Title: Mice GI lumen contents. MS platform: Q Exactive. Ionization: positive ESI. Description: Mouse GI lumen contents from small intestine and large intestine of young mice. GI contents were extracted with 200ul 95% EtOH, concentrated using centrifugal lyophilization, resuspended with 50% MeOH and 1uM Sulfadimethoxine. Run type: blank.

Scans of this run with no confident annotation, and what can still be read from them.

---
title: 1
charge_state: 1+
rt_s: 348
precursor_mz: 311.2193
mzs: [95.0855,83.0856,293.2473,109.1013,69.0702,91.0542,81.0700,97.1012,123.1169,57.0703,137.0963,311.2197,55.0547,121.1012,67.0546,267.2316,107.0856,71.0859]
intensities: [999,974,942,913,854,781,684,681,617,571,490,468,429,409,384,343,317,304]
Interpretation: Low-mass fragments fit 109.1013 C8H13+, 95.0855 C7H11+, 91.0542 C7H7+, 83.0856 C6H11+, 69.0702 C5H9+. Possible markers: 91.0542 (benzyl or tropylium). Formula: undetermined. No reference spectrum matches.

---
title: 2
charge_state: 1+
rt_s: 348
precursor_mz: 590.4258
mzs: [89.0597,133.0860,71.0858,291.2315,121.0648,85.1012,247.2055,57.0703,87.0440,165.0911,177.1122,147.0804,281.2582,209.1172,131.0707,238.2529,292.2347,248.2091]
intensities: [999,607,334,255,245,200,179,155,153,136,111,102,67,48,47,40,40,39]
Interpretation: Assigned ions: 291.2315 C19H31O2+, 247.2055 C17H27O+, 121.0648 C8H9O+, 85.1012 C6H13+, 71.0858 C5H11+, 57.0703 C4H9+. Tentatively CCCCCCCCCc1ccc(OCCOCCOCCOCCOCCOCCOCCOCCO)cc1 or a related isomer (C31H56O9, [M+NH4]+). Likely class: Phenol ethers. Confidence 0.53.
Ranked candidates for C31H56O9 [M+NH4]+: 0.42 CCCCCCCCCc1ccc(OCCOCCOCCOCCOCCOCCOCCOCCO)cc1; 0.07 CCCCCCC(C)(C)c1ccc(OCCOCCOCCOCCOCCOCCOCCOCCO)cc1; 0.03 CCC(C)CCC(CC)c1ccc(OCCOCCOCCOCCOCCOCCOCCOCCO)cc1; 0.48 something else

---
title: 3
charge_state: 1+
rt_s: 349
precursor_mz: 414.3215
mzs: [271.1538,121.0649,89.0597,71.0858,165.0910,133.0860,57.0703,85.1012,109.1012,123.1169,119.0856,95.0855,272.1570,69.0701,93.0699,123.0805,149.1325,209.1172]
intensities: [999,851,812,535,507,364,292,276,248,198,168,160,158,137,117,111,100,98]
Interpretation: Assigned ions: 271.1538 C14H23O5+, 121.0649 C8H9O+, 71.0858 C5H11+. Tentatively nonoxynol 4, CCCCCCCCCc1ccc(OCCOCCOCCOCCO)cc1 or a related isomer (C23H40O5, [M+NH4]+). Confidence 0.50.
Ranked candidates for C23H40O5 [M+NH4]+: 0.30 CCCCCCC(C)(C)c1ccc(OCCOCCOCCOCCO)cc1; 0.19 nonoxynol 4, CCCCCCCCCc1ccc(OCCOCCOCCOCCO)cc1; 0.51 something else

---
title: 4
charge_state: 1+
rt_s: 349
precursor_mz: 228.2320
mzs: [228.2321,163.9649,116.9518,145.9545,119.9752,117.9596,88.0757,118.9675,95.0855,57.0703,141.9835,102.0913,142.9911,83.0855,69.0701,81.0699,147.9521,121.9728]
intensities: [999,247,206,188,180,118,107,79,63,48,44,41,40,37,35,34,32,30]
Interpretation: Fragments: 102.0913 C5H12NO+, 95.0855 C7H11+, 88.0757 C4H10NO+, 57.0703 C4H9+. Ion formula C14H30NO+; adduct and structure open.

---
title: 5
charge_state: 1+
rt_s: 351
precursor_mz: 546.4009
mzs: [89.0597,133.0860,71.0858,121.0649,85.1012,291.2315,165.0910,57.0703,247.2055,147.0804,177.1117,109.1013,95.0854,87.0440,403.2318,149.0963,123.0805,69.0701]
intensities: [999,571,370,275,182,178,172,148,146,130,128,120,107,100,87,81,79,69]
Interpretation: Fragments: 121.0649 C8H9O+, 71.0858 C5H11+. Tentatively CCCCCCCCCc1ccc(OCCOCCOCCOCCOCCOCCOCCO)cc1 (C29H52O8, [M+NH4]+). Likely class: Phenol ethers. Confidence 0.53.
Ranked candidates for C29H52O8 [M+NH4]+: 0.53 CCCCCCCCCc1ccc(OCCOCCOCCOCCOCCOCCOCCO)cc1; 0.09 CCCCCCC(C)(C)c1ccc(OCCOCCOCCOCCOCCOCCOCCO)cc1; 0.04 CCC(C)CCC(CC)c1ccc(OCCOCCOCCOCCOCCOCCOCCO)cc1; 0.34 something else

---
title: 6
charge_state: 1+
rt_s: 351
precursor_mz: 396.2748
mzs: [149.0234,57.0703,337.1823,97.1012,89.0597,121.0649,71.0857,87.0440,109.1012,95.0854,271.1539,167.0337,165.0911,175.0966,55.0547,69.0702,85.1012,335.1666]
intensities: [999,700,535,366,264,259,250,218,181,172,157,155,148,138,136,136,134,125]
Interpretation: Fragments: 149.0234 C8H5O3+, 57.0703 C4H9+. Tentative composition C22H38NO5+. Confidence 0.58.

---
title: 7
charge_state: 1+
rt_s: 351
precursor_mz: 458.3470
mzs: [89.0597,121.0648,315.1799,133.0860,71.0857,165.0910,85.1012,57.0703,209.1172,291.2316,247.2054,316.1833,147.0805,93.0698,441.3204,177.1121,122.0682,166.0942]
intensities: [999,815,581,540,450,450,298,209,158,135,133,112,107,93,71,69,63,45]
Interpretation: Fragments: 315.1799 C16H27O6+, 121.0648 C8H9O+, 71.0857 C5H11+. Tentatively CCCCCCCCCc1ccc(OCCOCCOCCOCCOCCO)cc1 or a related isomer (C25H44O6, [M+NH4]+). Likely class: Benzene and substituted derivatives. Confidence 0.51.
Ranked candidates for C25H44O6 [M+NH4]+: 0.28 CCCCCCC(C)(C)c1ccc(OCCOCCOCCOCCOCCO)cc1; 0.14 CCCCCCCCCc1ccc(OCCOCCOCCOCCOCCO)cc1; 0.58 something else

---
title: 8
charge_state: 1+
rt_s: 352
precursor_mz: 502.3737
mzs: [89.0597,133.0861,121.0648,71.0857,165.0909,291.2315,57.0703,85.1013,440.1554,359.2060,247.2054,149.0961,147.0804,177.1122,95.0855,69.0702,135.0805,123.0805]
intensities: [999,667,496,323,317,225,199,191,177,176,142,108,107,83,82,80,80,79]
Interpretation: Tentatively CCCCCCCCCc1ccc(OCCOCCOCCOCCOCCOCCO)cc1 or a related isomer (C27H48O7, [M+NH4]+). Confidence 0.51.
Ranked candidates for C27H48O7 [M+NH4]+: 0.19 CCCCCCCCCc1ccc(OCCOCCOCCOCCOCCOCCO)cc1; 0.06 CCCCCCC(C)(C)c1ccc(OCCOCCOCCOCCOCCOCCO)cc1; 0.03 CCCCCCCCCc1ccccc1OCCOCCOCCOCCOCCOCCO; 0.72 something else

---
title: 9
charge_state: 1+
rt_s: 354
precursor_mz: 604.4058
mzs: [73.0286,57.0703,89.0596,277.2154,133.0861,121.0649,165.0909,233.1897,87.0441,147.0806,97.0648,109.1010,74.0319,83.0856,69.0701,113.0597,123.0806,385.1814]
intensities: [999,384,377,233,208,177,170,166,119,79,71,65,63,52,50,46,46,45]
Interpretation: Peaks explained: 277.2154 C18H29O2+, 133.0861 C6H13O3+, 121.0649 C8H9O+, 89.0596 C4H9O2+, 73.0286 C3H5O2+, 57.0703 C4H9+. Likely formula C31H54O10 ([M+NH4]+, ion C31H58NO10+). Confidence 0.75.
Ranked candidates for C31H54O10 [M+NH4]+: 0.17 CC(C)(C)CC(C)(C)c1ccc(OCCOCCOCCOCCOCCOCCOCCOCCOC=O)cc1 (in silico); 0.83 something else

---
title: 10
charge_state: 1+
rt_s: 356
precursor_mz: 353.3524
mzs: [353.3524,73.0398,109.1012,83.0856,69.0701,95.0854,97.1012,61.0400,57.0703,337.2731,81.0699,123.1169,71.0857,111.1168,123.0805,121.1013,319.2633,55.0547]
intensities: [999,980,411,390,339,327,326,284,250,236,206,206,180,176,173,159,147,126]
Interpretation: Candidate ion formulas, none certain: C22H45N2O+ (score 0.61, explains 88%). The first would be C22H44N2O as [M+H]+. Assuming C22H45N2O+: main product ions: 109.1012 C8H13+, 73.0398 C2H5N2O+. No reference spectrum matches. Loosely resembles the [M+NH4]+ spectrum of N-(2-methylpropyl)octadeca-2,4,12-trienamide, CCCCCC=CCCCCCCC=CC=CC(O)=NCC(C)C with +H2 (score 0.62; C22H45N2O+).

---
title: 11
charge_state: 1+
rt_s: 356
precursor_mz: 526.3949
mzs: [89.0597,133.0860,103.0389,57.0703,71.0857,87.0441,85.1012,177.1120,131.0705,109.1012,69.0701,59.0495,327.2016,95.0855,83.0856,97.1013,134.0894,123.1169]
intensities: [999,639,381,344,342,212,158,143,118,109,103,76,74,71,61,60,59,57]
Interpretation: Tentatively CCCCCCCCCCCCOCCOCCOCCOCCOCCOCCOCC(=O)O or a related isomer (C26H52O9, [M+NH4]+). Likely class: Carboxylic acids and derivatives. Confidence 0.59.
Ranked candidates for C26H52O9 [M+NH4]+: 0.59 CCCCCCCCCCCCOCCOCCOCCOCCOCCOCCOCC(=O)O; 0.05 CCCCCCCCOCCOCCOCCOCCOCCOCCOCC(=O)OC(C)(C)C; 0.36 something else

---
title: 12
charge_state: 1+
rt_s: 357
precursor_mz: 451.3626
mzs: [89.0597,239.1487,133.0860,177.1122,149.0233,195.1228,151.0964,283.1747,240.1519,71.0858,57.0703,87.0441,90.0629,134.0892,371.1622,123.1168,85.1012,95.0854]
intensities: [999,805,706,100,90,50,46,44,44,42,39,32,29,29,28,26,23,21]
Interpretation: Assigned ions: 239.1487 C10H23O6+, 195.1228 C8H19O5+, 151.0964 C6H15O4+. Likely formula C24H50O7 ([M+H]+, ion C24H51O7+). Confidence 0.87.
Ranked candidates for C24H50O7 [M+H]+: 0.13 Hexaethylene glycol monododecyl ether, CCCCCCCCCCCCOCCOCCOCCOCCOCCOCCO; 0.87 something else

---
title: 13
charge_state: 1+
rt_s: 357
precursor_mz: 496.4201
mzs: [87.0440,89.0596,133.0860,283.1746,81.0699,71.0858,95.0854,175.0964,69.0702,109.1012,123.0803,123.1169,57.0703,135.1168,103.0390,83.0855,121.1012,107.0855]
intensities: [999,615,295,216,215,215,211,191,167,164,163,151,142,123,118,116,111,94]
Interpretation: Main product ions: 283.1746 C12H27O7+, 87.0440 C4H7O2+, 81.0699 C6H9+. Likely formula C26H54O7 ([M+NH4]+, ion C26H58NO7+). Confidence 0.75.
Ranked candidates for C26H54O7 [M+NH4]+: 0.38 3,6,9,12,15,18-Hexaoxadotriacontan-1-ol, CCCCCCCCCCCCCCOCCOCCOCCOCCOCCOCCO; 0.62 something else

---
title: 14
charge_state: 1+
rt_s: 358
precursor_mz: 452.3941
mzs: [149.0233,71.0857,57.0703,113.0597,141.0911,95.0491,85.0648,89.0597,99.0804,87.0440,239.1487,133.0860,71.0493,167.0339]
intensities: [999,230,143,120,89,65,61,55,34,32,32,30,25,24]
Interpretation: Low-mass fragments fit 141.0911 C8H13O2+, 113.0597 C6H9O2+, 95.0491 C6H7O+, 71.0857 C5H11+, 57.0703 C4H9+. Formula: undetermined. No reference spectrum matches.

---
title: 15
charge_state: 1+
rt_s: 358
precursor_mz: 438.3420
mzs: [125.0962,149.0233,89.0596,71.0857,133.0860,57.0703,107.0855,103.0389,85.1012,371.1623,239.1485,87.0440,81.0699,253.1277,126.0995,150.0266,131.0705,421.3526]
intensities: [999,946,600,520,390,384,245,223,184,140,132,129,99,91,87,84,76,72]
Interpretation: Tentative composition C22H48NO7+. Confidence 0.65.
Ranked candidates for C22H44O7 [M+NH4]+: 0.17 3,6,9,12,15-Pentaoxaheptacosanoicacid, CCCCCCCCCCCCOCCOCCOCCOCCOCC(=O)O; 0.07 CCCCCCCCCCCCOC(=O)COCCOCCOCCOCCO (in silico); 0.76 something else

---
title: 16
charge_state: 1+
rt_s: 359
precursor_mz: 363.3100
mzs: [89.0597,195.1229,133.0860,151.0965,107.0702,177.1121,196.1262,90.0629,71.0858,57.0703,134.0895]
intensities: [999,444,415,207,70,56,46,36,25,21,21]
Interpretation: Assigned ions: 195.1229 C8H19O5+, 151.0965 C6H15O4+, 107.0702 C4H11O3+. Tentatively 3,6,9,12-Tetraoxatetracosan-1-ol, CCCCCCCCCCCCOCCOCCOCCOCCO or a related isomer (C20H42O5, [M+H]+). Likely class: Organooxygen compounds. Confidence 0.50.
Ranked candidates for C20H42O5 [M+H]+: 0.50 3,6,9,12-Tetraoxatetracosan-1-ol, CCCCCCCCCCCCOCCOCCOCCOCCO; 0.08 2-[2-[2-(2-dodecan-2-yloxyethoxy)ethoxy]ethoxy]ethanol, CCCCCCCCCCC(C)OCCOCCOCCOCCO; 0.42 something else

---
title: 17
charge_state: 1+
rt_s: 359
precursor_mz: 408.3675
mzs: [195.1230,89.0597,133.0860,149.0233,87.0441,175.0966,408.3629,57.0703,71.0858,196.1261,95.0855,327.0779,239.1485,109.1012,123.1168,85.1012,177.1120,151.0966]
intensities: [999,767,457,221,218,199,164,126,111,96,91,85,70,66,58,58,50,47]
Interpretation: Low-mass fragments fit 133.0860 C6H13O3+, 89.0597 C4H9O2+, 87.0441 C4H7O2+, 71.0858 C5H11+, 57.0703 C4H9+. Possible markers: 133.0860 (polyethylene glycol unit), 89.0597 (polyethylene glycol unit). Formula: undetermined. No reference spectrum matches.

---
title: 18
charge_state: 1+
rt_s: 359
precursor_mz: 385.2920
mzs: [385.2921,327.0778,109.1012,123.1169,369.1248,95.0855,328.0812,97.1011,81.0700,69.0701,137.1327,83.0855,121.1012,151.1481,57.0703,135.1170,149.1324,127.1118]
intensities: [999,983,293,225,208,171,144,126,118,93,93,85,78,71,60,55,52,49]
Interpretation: Ion formula C20H42NaO5+; adduct and structure open. This ion alone may not settle the call.

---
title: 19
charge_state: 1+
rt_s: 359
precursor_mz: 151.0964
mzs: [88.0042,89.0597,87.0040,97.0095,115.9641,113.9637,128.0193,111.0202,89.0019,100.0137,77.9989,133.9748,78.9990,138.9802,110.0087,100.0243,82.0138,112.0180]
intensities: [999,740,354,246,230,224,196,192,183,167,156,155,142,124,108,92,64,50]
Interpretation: Ion formula C6H15O4+; adduct and structure open. Much of the strong signal is not assigned to this ion.

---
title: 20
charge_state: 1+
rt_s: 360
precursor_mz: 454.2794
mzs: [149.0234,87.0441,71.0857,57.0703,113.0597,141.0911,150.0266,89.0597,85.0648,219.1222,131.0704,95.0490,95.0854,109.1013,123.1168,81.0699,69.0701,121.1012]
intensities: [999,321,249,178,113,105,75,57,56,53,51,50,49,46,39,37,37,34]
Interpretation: Candidate ion formulas, none certain: C24H40NO7+ (score 0.88, explains 96%). Assuming C24H40NO7+: peaks explained: 149.0234 C8H5O3+, 87.0441 C4H7O2+, 71.0857 C5H11+. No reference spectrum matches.

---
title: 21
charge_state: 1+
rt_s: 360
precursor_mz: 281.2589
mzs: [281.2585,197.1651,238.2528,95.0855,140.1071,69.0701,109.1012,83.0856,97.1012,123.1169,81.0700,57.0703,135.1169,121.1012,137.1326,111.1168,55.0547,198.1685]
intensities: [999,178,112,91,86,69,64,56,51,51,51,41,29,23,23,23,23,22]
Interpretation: Losses from the precursor: HNCO to 238.2528. Assigned ions: 238.2528 C16H32N+, 197.1651 C11H21N2O+, 95.0855 C7H11+. Tentative composition C17H33N2O+. Confidence 0.64.

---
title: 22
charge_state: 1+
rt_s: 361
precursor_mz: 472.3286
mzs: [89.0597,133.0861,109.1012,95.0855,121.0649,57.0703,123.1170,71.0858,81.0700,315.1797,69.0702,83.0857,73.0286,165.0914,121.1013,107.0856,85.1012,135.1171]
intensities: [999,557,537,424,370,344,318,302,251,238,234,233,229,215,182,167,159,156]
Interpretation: Low-mass fragments fit 133.0861 C6H13O3+, 121.0649 C8H9O+, 109.1012 C8H13+, 95.0855 C7H11+, 89.0597 C4H9O2+. Possible markers: 133.0861 (polyethylene glycol unit), 89.0597 (polyethylene glycol unit). Formula: undetermined. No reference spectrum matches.

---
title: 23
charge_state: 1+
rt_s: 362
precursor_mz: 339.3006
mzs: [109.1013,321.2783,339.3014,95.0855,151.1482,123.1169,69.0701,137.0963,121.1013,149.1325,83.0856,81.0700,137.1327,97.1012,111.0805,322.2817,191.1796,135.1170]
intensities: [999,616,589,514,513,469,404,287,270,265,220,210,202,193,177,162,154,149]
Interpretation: Low-mass fragments fit 151.1482 C11H19+, 137.0963 C9H13O+, 109.1013 C8H13+, 95.0855 C7H11+, 69.0701 C5H9+. Formula: undetermined. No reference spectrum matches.

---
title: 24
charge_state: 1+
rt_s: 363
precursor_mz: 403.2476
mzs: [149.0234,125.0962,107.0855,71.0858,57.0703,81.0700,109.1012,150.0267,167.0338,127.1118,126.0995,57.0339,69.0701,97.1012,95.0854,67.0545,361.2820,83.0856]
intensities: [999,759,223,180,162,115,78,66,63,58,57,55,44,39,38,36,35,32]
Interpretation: Fragments: 149.0234 C8H5O3+, 125.0962 C8H13O+, 107.0855 C8H11+, 71.0858 C5H11+. Likely formula C24H34O5 ([M+H]+, ion C24H35O5+). Likely class: Benzene and substituted derivatives. Confidence 0.84.

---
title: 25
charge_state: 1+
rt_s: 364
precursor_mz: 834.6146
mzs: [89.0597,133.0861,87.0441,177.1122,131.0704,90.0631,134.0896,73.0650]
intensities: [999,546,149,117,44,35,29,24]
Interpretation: Assigned ions: 133.0861 C6H13O3+, 89.0597 C4H9O2+. Tentatively CCCCCCCCCCCCCOCCOCCOCCOCCOCCOCCOCCOCCOCCOCCOCCOCCOCCOCCO or a related isomer (C41H84O15, [M+NH4]+). Likely class: Organooxygen compounds. Confidence 0.51.
Ranked candidates for C41H84O15 [M+NH4]+: 0.37 CCCCCCCCCCCCCOCCOCCOCCOCCOCCOCCOCCOCCOCCOCCOCCOCCOCCOCCO; 0.05 CC(C)CCCCCCCCCCOCCOCCOCCOCCOCCOCCOCCOCCOCCOCCOCCOCCOCCOCCO; 0.58 something else
